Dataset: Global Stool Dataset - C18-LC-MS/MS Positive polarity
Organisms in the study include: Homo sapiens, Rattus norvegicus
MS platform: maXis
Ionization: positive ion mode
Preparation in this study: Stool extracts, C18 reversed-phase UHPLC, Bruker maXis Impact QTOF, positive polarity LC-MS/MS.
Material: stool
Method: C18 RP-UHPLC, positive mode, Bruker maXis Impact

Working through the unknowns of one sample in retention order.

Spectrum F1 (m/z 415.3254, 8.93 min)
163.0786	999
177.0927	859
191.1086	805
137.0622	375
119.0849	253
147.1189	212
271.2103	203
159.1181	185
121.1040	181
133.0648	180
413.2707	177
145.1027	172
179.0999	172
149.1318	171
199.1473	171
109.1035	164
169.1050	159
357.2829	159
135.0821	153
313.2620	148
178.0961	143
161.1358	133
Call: Low-mass fragments fit 149.1318 C11H17+. Tentative formulas, best first: C24H47O3S+ (72% of fragment height).

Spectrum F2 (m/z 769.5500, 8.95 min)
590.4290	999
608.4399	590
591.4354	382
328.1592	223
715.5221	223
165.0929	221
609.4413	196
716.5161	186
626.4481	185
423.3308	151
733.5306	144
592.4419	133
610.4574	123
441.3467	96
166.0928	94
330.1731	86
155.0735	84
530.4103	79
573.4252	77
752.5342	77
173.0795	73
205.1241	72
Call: Neutral losses: 2 H2O to 733.5306.

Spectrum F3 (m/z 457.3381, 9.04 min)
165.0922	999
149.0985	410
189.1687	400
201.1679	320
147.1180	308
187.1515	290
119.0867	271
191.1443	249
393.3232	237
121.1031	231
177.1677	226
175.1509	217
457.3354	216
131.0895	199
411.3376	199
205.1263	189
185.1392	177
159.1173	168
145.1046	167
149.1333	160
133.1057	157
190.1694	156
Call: Neutral losses: CH2O2 + H2O to 393.3232. Low-mass fragments fit 159.1173 C12H15+, 149.1333 C11H17+.

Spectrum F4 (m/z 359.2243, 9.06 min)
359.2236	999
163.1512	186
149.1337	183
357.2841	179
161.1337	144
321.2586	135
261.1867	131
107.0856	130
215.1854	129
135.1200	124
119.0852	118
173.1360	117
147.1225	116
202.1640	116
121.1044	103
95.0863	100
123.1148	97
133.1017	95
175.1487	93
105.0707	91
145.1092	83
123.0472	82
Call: Best ion formula, uncertain: C22H31O4+. This scan alone may not settle the call.

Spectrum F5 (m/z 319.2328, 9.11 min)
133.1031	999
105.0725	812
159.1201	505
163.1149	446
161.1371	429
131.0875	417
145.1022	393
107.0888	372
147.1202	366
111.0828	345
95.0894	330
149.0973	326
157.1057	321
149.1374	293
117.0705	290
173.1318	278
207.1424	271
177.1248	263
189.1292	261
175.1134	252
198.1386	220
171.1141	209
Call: Low-mass fragments fit 117.0705 C9H9+.

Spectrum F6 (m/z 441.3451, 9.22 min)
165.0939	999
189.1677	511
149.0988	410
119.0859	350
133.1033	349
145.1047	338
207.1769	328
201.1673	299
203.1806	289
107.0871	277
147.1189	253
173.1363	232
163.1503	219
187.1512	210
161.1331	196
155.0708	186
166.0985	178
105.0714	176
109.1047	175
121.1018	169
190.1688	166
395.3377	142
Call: Neutral losses: CH2O2 to 395.3377. Low-mass fragments fit 161.1331 C12H17+, 121.1018 C9H13+, 119.0859 C9H11+.

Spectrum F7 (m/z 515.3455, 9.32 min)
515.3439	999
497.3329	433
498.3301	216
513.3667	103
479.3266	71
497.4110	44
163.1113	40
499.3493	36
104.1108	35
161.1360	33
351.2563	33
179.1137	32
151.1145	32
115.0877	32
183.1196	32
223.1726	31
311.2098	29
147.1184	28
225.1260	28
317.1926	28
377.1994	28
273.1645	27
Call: Neutral losses: H2O to 497.3329, 2 H2O to 479.3266. Low-mass fragments fit 115.0877 C5H11N2O+.

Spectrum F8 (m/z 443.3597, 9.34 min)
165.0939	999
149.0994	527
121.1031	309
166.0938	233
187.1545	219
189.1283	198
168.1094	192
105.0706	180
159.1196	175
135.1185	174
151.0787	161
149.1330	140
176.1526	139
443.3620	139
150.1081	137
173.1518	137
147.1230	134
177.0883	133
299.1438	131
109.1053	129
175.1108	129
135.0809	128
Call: Low-mass fragments fit 149.1330 C11H17+, 147.1230 C5H15N4O+, 135.0809 C9H11O+, 105.0706 C8H9+.

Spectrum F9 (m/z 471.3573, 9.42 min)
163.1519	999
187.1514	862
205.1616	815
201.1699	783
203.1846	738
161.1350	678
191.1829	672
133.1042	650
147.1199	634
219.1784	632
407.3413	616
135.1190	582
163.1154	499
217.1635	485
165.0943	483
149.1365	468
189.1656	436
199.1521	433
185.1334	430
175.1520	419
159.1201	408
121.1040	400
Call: Neutral losses: CH2O2 + H2O to 407.3413.

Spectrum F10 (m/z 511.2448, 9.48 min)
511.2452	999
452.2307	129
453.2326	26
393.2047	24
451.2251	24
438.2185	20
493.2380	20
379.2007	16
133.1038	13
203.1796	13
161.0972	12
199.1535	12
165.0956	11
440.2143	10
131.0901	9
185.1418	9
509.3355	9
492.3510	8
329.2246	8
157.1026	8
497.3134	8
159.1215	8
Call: Neutral losses: C2H4O2 to 451.2251, C5H8O4 to 379.2007.

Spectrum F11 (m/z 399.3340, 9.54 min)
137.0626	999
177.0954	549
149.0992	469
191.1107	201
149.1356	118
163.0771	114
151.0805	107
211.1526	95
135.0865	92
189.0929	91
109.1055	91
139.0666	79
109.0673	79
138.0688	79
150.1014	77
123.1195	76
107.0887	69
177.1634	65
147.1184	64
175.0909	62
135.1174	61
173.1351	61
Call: Low-mass fragments fit 135.1174 C10H15+.

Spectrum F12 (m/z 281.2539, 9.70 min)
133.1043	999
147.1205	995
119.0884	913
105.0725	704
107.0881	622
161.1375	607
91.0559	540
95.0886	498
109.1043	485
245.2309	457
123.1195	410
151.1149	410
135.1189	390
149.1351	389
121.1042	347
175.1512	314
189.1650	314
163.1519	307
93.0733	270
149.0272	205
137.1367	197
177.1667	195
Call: Neutral losses: 2 H2O to 245.2309.

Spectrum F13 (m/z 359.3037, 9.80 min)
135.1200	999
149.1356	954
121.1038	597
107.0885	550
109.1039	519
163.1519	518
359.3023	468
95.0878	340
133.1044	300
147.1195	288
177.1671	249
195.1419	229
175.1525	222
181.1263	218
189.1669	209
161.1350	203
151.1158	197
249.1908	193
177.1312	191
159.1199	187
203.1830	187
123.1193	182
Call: No confident match or formula.

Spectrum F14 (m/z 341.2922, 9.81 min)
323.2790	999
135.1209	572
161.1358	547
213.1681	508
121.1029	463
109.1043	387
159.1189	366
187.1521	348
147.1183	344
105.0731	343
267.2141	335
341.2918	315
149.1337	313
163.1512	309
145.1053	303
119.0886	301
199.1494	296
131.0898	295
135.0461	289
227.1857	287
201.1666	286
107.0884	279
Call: No annotation.

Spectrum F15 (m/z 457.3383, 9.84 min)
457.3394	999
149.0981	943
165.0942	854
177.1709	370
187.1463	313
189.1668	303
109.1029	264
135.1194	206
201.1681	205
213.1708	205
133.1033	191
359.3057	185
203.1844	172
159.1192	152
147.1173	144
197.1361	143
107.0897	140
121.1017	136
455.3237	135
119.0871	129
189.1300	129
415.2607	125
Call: Low-mass fragments fit 147.1173 C11H15+, 121.1017 C9H13+.
